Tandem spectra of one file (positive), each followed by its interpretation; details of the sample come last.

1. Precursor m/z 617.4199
strong (over 25%): 83.086 [C6H11+]; 105.070 [C8H9+]; 107.086 [C8H11+]; 119.086 [C9H11+]; 121.101 [C9H13+]; 133.101 [C10H13+]; 145.102 [C11H13+]; 157.102 [C12H13+]; 181.122 [C11H17O2+]; 221.154 [C14H21O2+].
Interpretation: Ion formula probably C40H57O5+. Class: Prenol lipids. RT = 5.4 min

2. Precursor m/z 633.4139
strong (over 25%): 107.086 [C8H11+]; 119.086 [C9H11+]; 121.101 [C9H13+]; 133.101 [C10H13+]; 145.101 [C11H13+]; 151.076 [C9H11O2+]; 163.112 [C11H15O+]; 165.091 [C10H13O2+]; 181.122 [C11H17O2+]; 221.154 [C14H21O2+].
Interpretation: Ion formula probably C40H57O6+. RT = 5.4 min

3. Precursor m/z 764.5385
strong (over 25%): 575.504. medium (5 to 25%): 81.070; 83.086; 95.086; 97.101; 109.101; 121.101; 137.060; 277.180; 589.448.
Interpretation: By mass alone: 121.101 C9H13+, 109.101 C8H13+, 97.101 C7H13+, 95.086 C7H11+, 83.086 C6H11+, 81.070 C6H9+. Formula: undetermined. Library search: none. RT = 5.4 min

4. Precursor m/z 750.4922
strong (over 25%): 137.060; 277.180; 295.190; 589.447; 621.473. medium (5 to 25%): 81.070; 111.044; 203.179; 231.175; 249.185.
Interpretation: By mass alone: 111.044 C6H7O2+, 81.070 C6H9+. Candidate ion formulas, none certain: C38H73NO11P+, score 0.36. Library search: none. RT = 5.4 min

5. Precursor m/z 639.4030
strong (over 25%): 639.401 [C40H56NaO5+ precursor]. medium (5 to 25%): 547.339 [C33H48NaO5+ (C7H8 lost)]; 563.350; 581.361; 621.390 [C40H54NaO4+ (H2O lost)]. weak (up to 5%): 109.026 [C4H6NaO2+]; 489.298; 533.320; 579.260; 621.293.
Interpretation: Ion C40H56NaO5+, likely [M+Na]+ of C40H56O5; structure open. Another ion of the same compound would help confirm this. RT = 5.4 min

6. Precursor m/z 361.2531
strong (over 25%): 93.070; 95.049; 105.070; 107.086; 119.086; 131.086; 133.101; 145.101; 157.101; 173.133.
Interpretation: Candidate ion formulas, none certain: C26H33O+, score 0.89. Under C26H33O+: assigned ions: 173.133 C13H17+, 157.101 C12H13+, 145.101 C11H13+, 133.101 C10H13+, 131.086 C10H11+, 119.086 C9H11+, 107.086 C8H11+, 105.070 C8H9+, 95.049 C6H7O+, 93.070 C7H9+. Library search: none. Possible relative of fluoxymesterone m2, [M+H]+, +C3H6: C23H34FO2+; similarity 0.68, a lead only. RT = 5.4 min

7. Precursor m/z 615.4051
strong (over 25%): 83.086 [C6H11+]; 95.086 [C7H11+]; 97.065 [C6H9O+]; 107.086 [C8H11+]; 113.096 [C7H13O+]; 119.086 [C9H11+]; 125.096 [C8H13O+]; 139.112 [C9H15O+]; 157.101 [C12H13+]; 181.122 [C11H17O2+].
Interpretation: Ion formula probably C40H55O5+. Another ion of the same compound would help confirm this. RT = 5.4 min

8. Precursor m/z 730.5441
strong (over 25%): 184.074 [C5H15NO4P+]; 601.520 [C39H69O4+]. medium (5 to 25%): 79.055 [C6H7+]; 81.070 [C6H9+]; 93.070 [C7H9+]; 95.086 [C7H11+]; 109.101 [C8H13+]; 121.101 [C9H13+]; 169.026 [C4H10O5P+]; 573.488 [C37H65O4+].
Interpretation: Ion C40H77NO8P+, likely [M+H]+ of C40H76NO8P; structure open. Class: Glycerophospholipids. RT = 5.5 min.
Ranked candidates for C40H73O8P [M+NH4]+: CCC=CCC=CCC=CCCCCCCCC(=O)OC(COC(=O)CCCCCCCCCCCCCCCCC)COP(=O)(O)OC (0.19); none of these (0.81)

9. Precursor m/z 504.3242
strong (over 25%): 319.109 [C17H20O4P+]; 375.172 [C21H28O4P+]; 431.235 [C25H36O4P+ (C4H11N lost)]; 487.298 [C29H44O4P+ (NH3 lost)]. medium (5 to 25%): 263.047 [C13H12O4P+].
Interpretation: Tentatively CC(C)(C)c1cc2c(c(C(C)(C)C)c1)OP(=O)(O)Oc1c(cc(C(C)(C)C)cc1C(C)(C)C)C2 (C29H43O4P, [M+NH4]+). RT = 5.5 min.
Ranked candidates for C29H43O4P [M+NH4]+: CC(C)(C)c1cc2c(c(C(C)(C)C)c1)OP(=O)(O)Oc1c(cc(C(C)(C)C)cc1C(C)(C)C)C2 (0.63); none of these (0.37)

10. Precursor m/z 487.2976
strong (over 25%): 263.047 [C13H12O4P+]; 319.109 [C17H20O4P+]; 375.172 [C21H28O4P+]. medium (5 to 25%): 431.235 [C25H36O4P+ (C4H8 lost)]. weak (up to 5%): 487.298 [C29H44O4P+ precursor].
Interpretation: Tentatively CC(C)(C)c1cc2c(c(C(C)(C)C)c1)OP(=O)(O)Oc1c(cc(C(C)(C)C)cc1C(C)(C)C)C2 (C29H43O4P, [M+H]+). Class: Organic phosphoric acids and derivatives. RT = 5.5 min.
Ranked candidates for C29H43O4P [M+H]+: CC(C)(C)c1cc2c(c(C(C)(C)C)c1)OP(=O)(O)Oc1c(cc(C(C)(C)C)cc1C(C)(C)C)C2 (0.54); CC(C)(C)c1ccc2c(C(C)(C)C)c1Cc1c(C(C)(C)C)ccc(c1C(C)(C)C)OP(=O)(O)O2 (0.04); COP1(=O)Oc2c(cc(C(C)(C)C)cc2C(C)(C)C)-c2cc(C(C)(C)C)cc(C(C)(C)C)c2O1 (0.04); CC(C)(C)c1cc2c(c(C(C)(C)C)c1)Cc1c(cc(C(C)(C)C)cc1C(C)(C)C)OP(=O)(O)O2 (0.04); none of these (0.34)

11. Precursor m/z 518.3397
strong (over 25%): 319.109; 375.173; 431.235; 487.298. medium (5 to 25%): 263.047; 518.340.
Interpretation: Neutral losses: CH5N to 487.298. Candidate ion formulas, none certain: C30H49NO4P+, score 0.36. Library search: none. RT = 5.5 min

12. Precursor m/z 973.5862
strong (over 25%): 319.109 [C17H20O4P+]; 375.172 [C21H28O4P+]; 431.235. medium (5 to 25%): 263.047 [C13H12O4P+]; 487.297. weak (up to 5%): 644.801.
Interpretation: Ion formula probably C58H87O8P2+. RT = 5.5 min.
Ranked candidates for C29H43O4P [2M+H]+: CC(C)(C)c1cc2c(c(C(C)(C)C)c1)OP(=O)(O)Oc1c(cc(C(C)(C)C)cc1C(C)(C)C)C2 (0.30); none of these (0.70)

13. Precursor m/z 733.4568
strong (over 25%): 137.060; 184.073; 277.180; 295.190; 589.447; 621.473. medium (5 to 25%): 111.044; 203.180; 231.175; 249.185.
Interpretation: By mass alone: 111.044 C6H7O2+. Candidate ion formulas, none certain: C41H65O11+, score 0.15. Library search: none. RT = 5.5 min

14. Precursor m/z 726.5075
strong (over 25%): 81.070 [C6H9+]; 95.086 [C7H11+]; 597.488. medium (5 to 25%): 79.054 [C6H7+]; 93.070 [C7H9+]; 107.086 [C8H11+]; 109.101 [C8H13+]; 121.101 [C9H13+]; 135.117 [C10H15+]; 169.026 [C4H10O5P+].
Interpretation: [M+NH4]+ of C40H69O8P; a weak lead is CCC=CCC=CCC=CCCCCCCCC(=O)OC(COC(=O)CCCCCCCC=CCC=CCCCCC)COP(=O)(O)OC or something close to it. Class: Glycerophospholipids. RT = 5.5 min.
Ranked candidates for C40H69O8P [M+NH4]+: CCC=CCC=CCC=CCCCCCCCC(=O)OC(COC(=O)CCCCCCCC=CCC=CCCCCC)COP(=O)(O)OC (0.66); CCC=CCC=CCC=CCCCCCCCCCC(=O)OC(COC(=O)CCCCCCCC=CCC=CCCC)COP(=O)(O)OC (0.04); none of these (0.30)

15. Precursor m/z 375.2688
strong (over 25%): 81.070 [C6H9+]; 93.070 [C7H9+]; 95.086 [C7H11+]; 105.070 [C8H9+]; 119.086 [C9H11+]; 121.101 [C9H13+]; 131.086 [C10H11+]; 133.101 [C10H13+]; 145.101 [C11H13+]; 157.101 [C12H13+].
Interpretation: Ion formula probably C27H35O+. RT = 5.5 min.
Ranked candidates: 3-hydroxy-10'-apo-alpha-carotenal, CC(C=CC=O)=CC=CC=C(C)C=CC=C(C)C=CC1C(C)=CC(O)CC1(C)C as [M+H-H2O]+ (0.13); CC(C=CC=O)=CC=CC=C(C)C=CC=C(C)C=CC1C(C)=CC=CC1(C)C as [M+H]+ (in silico) (0.09); none of these (0.78)

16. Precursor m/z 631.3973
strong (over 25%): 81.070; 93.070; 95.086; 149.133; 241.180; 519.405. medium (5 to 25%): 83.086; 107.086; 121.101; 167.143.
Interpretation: By mass alone: 149.133 C11H17+, 121.101 C9H13+, 107.086 C8H11+, 95.086 C7H11+, 93.070 C7H9+, 83.086 C6H11+, 81.070 C6H9+. Candidate ion formulas, none certain: C33H60O9P+, score 0.33; C35H55N2O8+, score 0.20. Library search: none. RT = 5.5 min

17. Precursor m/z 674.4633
strong (over 25%): 163.112 [C11H15O+]; 267.123 [C14H19O5+]; 323.185 [C18H27O5+]; 415.175; 471.238; 527.300. medium (5 to 25%): 107.049 [C7H7O+ hydroxybenzyl]; 149.060 [C9H9O2+]; 219.175 [C15H23O+ (piece *Cc1cc(C(C)(C)C)c(O)c(C(C)(C)C)c1)]; 433.186 [C23H29O8+].
Interpretation: [M+NH4]+ of C39H60O8, probably CC(C)(C)c1cc(CCC(=O)OCC(CO)(CO)COC(=O)CCc2cc(C(C)(C)C)c(O)c(C(C)(C)C)c2)cc(C(C)(C)C)c1O. Class: Benzene and substituted derivatives. RT = 5.6 min.
Ranked candidates for C39H60O8 [M+NH4]+: CC(C)(C)c1cc(CCC(=O)OCC(CO)(CO)COC(=O)CCc2cc(C(C)(C)C)c(O)c(C(C)(C)C)c2)cc(C(C)(C)C)c1O (0.77); none of these (0.23)

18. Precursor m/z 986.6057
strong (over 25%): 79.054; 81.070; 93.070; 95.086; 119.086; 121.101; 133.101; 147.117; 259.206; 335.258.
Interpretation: By mass alone: 147.117 C11H15+, 133.101 C10H13+, 121.101 C9H13+, 119.086 C9H11+, 95.086 C7H11+, 93.070 C7H9+, 81.070 C6H9+, 79.054 C6H7+. Formula: undetermined. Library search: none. RT = 5.6 min

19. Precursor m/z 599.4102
strong (over 25%): 145.101 [C11H13+]; 165.091 [C10H13O2+]; 203.143 [C14H19O+]; 221.154 [C14H21O2+]. medium (5 to 25%): 93.070 [C7H9+]; 97.065 [C6H9O+]; 119.086 [C9H11+]; 147.081 [C10H11O+]; 157.101 [C12H13+]; 181.122 [C11H17O2+].
Interpretation: Ion formula probably C40H55O4+. RT = 5.6 min

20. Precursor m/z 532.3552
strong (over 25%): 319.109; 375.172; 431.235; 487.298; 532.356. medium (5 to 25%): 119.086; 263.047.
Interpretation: Neutral losses: C2H7N to 487.298. By mass alone: 119.086 C9H11+. Candidate ion formulas, none certain: C31H51NO4P+, score 0.33. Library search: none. RT = 5.7 min

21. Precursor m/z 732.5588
strong (over 25%): 81.070 [C6H9+]; 95.086 [C7H11+]; 163.112 [C11H15O+]; 184.074 [C5H15NO4P+]; 323.149; 324.153; 325.155 [C17H26O4P+]; 380.215; 575.503 [C37H67O4+]; 603.532.
Interpretation: Ion formula probably C40H79NO8P+. Class: Glycerophospholipids. This scan alone may not settle the call. RT = 5.7 min

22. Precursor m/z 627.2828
strong (over 25%): 541.282 [C32H37N4O4+ (C3H2O3 lost)]; 585.273 [C33H37N4O6+ (C2H2O lost)]; 627.285 [C35H39N4O7+ precursor]. medium (5 to 25%): 145.103; 421.454; 423.326; 440.218 [C24H30N3O5+]; 554.247; 583.288; 584.262 [C33H36N4O6+•].
Interpretation: Ion C35H39N4O7+, likely [M+H]+ of C35H38N4O7; structure open. Class: Tetrapyrroles and derivatives. This scan alone may not settle the call. RT = 5.7 min.
Ranked candidates for C35H38N4O7 [M+H]+: CCC1c2cc3[nH]c4c(c3C)C(=O)C(O)(C(=O)OC)c4c3nc(cc4[nH]c(cc(n2)C1C)c(C(C)=O)c4C)C(C)C3CCC(=O)O (0.31); none of these (0.69)

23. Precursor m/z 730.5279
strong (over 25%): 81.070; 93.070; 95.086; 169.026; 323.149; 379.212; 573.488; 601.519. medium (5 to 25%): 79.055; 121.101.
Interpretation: Candidate ion formulas, none certain: C43H72NO8+, score 0.73. Top candidate: [M+H]+ of C43H71NO8. Under C43H72NO8+: fragment formulas: 601.519 C39H69O4+, 573.488 C37H65O4+, 379.212 C21H31O6+, 323.149 C17H23O6+, 121.101 C9H13+, 95.086 C7H11+, 93.070 C7H9+, 81.070 C6H9+, 79.055 C6H7+. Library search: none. RT = 5.7 min

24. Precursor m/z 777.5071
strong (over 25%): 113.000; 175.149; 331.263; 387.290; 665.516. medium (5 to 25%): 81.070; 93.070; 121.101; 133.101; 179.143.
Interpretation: By mass alone: 133.101 C10H13+, 121.101 C9H13+, 93.070 C7H9+, 81.070 C6H9+. Formula: undetermined. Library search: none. RT = 5.7 min

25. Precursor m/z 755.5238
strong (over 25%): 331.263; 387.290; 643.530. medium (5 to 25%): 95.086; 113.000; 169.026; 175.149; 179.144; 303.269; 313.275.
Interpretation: By mass alone: 95.086 C7H11+. Candidate ion formulas, none certain: C42H76O9P+, score 0.48. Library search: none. RT = 5.8 min

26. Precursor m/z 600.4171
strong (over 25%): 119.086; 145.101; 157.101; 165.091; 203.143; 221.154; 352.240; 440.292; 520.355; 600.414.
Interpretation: By mass alone: 157.101 C12H13+, 145.101 C11H13+, 119.086 C9H11+. Formula: undetermined. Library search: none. RT = 5.8 min

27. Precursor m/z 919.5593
strong (over 25%): 581.240 [C33H33N4O6+]; 599.250 [C33H35N4O7+]; 859.537 [C53H71N4O6+ (C2H4O2 lost)]. medium (5 to 25%): 511.234; 515.266; 539.228 [C31H31N4O5+]; 571.261 [C37H35N2O4+]; 877.548 [C53H73N4O7+ (C2H2O lost)]. weak (up to 5%): 567.223 [C32H31N4O6+]; 641.258.
Interpretation: Ion formula probably C55H75N4O8+. RT = 5.8 min

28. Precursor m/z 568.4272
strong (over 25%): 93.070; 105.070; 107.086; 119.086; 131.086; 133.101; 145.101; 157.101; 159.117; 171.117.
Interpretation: By mass alone: 171.117 C13H15+, 159.117 C12H15+, 157.101 C12H13+, 145.101 C11H13+, 133.101 C10H13+, 131.086 C10H11+, 119.086 C9H11+, 107.086 C8H11+, 105.070 C8H9+, 93.070 C7H9+. Candidate ion formulas, none certain: C38H54N3O+, score 0.15. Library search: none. RT = 5.9 min

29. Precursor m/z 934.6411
strong (over 25%): 163.112 [C11H15O+]; 219.175 [C15H23O+ (piece *Cc1cc(C(C)(C)C)c(O)c(C(C)(C)C)c1)]; 415.175 [C23H27O7+]; 471.238 [C27H35O7+]; 527.300 [C31H43O7+]; 563.228. medium (5 to 25%): 107.049 [C7H7O+ hydroxybenzyl]; 581.238 [C32H37O10+]; 619.290; 675.353.
Interpretation: [M+NH4]+ of C56H84O10, probably CC(C)(C)c1cc(CCC(=O)OCC(CO)(COC(=O)CCc2cc(C(C)(C)C)c(O)c(C(C)(C)C)c2)COC(=O)CCc2cc(C(C)(C)C)c(O)c(C(C)(C)C)c2)cc(C(C)(C)C)c1O. RT = 6.0 min.
Ranked candidates for C56H84O10 [M+NH4]+: CC(C)(C)c1cc(CCC(=O)OCC(CO)(COC(=O)CCc2cc(C(C)(C)C)c(O)c(C(C)(C)C)c2)COC(=O)CCc2cc(C(C)(C)C)c(O)c(C(C)(C)C)c2)cc(C(C)(C)C)c1O (0.75); none of these (0.25)

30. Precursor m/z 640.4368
strong (over 25%): 105.070 [C8H9+]; 107.086 [C8H11+]; 119.086 [C9H11+]; 121.101 [C9H13+]; 131.086 [C10H11+]; 133.101 [C10H13+]; 145.101 [C11H13+]; 157.101 [C12H13+]; 159.117 [C12H15+]; 171.117 [C13H15+].
Interpretation: Ion formula probably C42H58NO4+. RT = 6.0 min

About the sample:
Sample origin: Cucumis melo (melon)
Mass spectrometer: Q Exactive
Sample metadata: time: 5 days; material: leaves; treatment: Bacillus subtilis triple mutant alone
Project: bacterized leaves
Tags: Leaves changes after bacterization
